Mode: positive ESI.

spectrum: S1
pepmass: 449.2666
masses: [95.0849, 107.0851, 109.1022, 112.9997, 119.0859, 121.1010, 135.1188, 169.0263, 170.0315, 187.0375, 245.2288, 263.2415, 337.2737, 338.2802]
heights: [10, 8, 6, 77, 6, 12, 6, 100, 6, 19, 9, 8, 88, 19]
ion: ["C7H11+", "C8H11+", "C8H13+", "CH6O4P+", "C9H11+", "C9H13+", null, "C4H10O5P+", null, "C4H12O6P+", null, null, "C21H37O3+ loss of CH5O4P", null]
Call: Tentatively CCCCCC=CCC=CCCCCCCCC(=O)OCC(O)COP(=O)(O)OC or a related isomer (C22H41O7P, [M+H]+). RT = 471 s.
Possible structures for C22H41O7P [M+H]+ (probability): 0.57 CCCCCC=CCC=CCCCCCCCC(=O)OCC(O)COP(=O)(O)OC; 0.04 CCCCCC=CCC=CCCCCCCCC(=O)OC(CO)COP(=O)(O)OC (in silico); 0.39 something else

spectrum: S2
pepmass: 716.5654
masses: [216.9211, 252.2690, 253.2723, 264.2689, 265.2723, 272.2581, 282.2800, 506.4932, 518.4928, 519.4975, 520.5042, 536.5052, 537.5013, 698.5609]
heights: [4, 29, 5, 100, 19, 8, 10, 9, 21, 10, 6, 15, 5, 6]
ion: [null, "C17H34N+", null, "C18H34N+", null, "C16H34NO2+", "C18H36NO+", "C33H64NO2+", "C34H64NO2+ loss of C6H14O7", null, null, "C34H66NO3+ loss of C6H12O6", "C38H65O+ loss of C2H13NO8", null]
Call: Likely the lipid HexCer 34:1;O3 (C40H77NO9, [M+H]+). RT = 599 s

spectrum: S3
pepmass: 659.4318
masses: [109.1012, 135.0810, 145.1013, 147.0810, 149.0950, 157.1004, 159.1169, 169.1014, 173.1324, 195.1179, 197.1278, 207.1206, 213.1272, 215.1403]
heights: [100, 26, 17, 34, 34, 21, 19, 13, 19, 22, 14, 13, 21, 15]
ion: ["C8H13+", "C9H11O+", "C11H13+", "C10H11O+", null, "C12H13+", "C12H15+", "C13H13+", "C13H17+", "C15H15+", null, null, "C15H17O+", null]
Call: [M+H]+ of C42H58O6, probably Fucoxanthin, CC(=O)OC1CC(C)(C)C(=C=CC(C)=CC=CC(C)=CC=CC=C(C)C=CC=C(C)C(=O)CC23OC2(C)CC(O)CC3(C)C)C(C)(O)C1. Likely class: Prenol lipids. RT = 551 s.
Possible structures for C42H58O6 [M+H]+ (probability): 0.83 Fucoxanthin, CC(=O)OC1CC(C)(C)C(=C=CC(C)=CC=CC(C)=CC=CC=C(C)C=CC=C(C)C(=O)CC23OC2(C)CC(O)CC3(C)C)C(C)(O)C1; 0.17 something else

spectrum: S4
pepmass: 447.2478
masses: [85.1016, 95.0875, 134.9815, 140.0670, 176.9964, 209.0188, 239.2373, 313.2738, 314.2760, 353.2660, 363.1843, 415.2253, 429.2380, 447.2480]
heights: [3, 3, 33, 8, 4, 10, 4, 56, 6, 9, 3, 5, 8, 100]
ion: ["C6H13+", null, "CH5NaO4P+", null, null, "C4H11NaO6P+", "C16H31O+", "C19H37O3+ loss of CH4NaO4P", null, "C19H38NaO4+ loss of CH3O3P", null, null, "C20H39NaO6P+ loss of H2O", "precursor"]
Call: Tentatively CCCCCCCCCCCCCCCC(=O)OCC(O)COP(=O)(O)OC or a related isomer (C20H41O7P, [M+Na]+). RT = 502 s.
Possible structures for C20H41O7P [M+Na]+ (probability): 0.61 CCCCCCCCCCCCCCCC(=O)OCC(O)COP(=O)(O)OC; 0.04 CCCCCCCCCCCCCCCC(=O)OC(CO)COP(=O)(O)OC (in silico); 0.35 something else

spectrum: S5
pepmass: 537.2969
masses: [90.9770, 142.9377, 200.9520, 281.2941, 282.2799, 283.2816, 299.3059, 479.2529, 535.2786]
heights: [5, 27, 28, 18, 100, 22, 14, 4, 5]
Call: Candidate ion formulas, none certain: C31H41N2O6+ (score 0.15, explains 46%). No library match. RT = 735 s

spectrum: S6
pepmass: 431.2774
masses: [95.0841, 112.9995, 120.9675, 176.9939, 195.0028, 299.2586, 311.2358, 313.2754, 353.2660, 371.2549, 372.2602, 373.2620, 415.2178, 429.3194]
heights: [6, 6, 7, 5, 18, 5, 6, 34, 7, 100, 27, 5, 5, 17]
ion: [null, null, null, null, null, "C18H35O3+ loss of C6H5NaO2", "C20H32NaO+ loss of C4H8O4", null, null, "C22H36NaO3+ loss of C2H4O2", null, null, null, null]
Call: Best ion formula, uncertain: C24H40NaO5+. RT = 463 s

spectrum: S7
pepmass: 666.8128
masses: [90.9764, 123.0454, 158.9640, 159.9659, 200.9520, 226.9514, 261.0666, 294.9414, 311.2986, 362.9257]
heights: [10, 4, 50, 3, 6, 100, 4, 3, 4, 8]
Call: Reads as inorganic or metal-containing ion. RT = 723 s

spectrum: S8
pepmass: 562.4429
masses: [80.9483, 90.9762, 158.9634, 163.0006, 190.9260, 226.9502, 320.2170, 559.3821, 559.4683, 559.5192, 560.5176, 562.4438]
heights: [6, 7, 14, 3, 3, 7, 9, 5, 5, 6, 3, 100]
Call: Best ion formula, uncertain: C32H61NNaO5+. RT = 632 s

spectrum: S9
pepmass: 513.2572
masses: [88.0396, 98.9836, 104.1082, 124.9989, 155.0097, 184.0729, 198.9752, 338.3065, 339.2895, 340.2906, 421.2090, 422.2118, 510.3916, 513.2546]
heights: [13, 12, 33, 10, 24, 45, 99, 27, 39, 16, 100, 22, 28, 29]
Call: Fragments with one fitting formula: 88.0396 C3H6NO2+. Formula: undetermined. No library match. RT = 473 s

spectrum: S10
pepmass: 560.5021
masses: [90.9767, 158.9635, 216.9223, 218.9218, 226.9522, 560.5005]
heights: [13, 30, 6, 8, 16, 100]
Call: The ion is C34H67NNaO3+. This ion alone may not settle the call. RT = 676 s

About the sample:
Organism or sample type: Kyphosus
Instrument: maXis
Extract: 50% MeOH/H2O
Material: gut digesta
Method: polar C18, ESI positive, DDA, maXis HD
Gut section: midgut 4
Title: Fishgut Samples from Kona June 2019
Keywords: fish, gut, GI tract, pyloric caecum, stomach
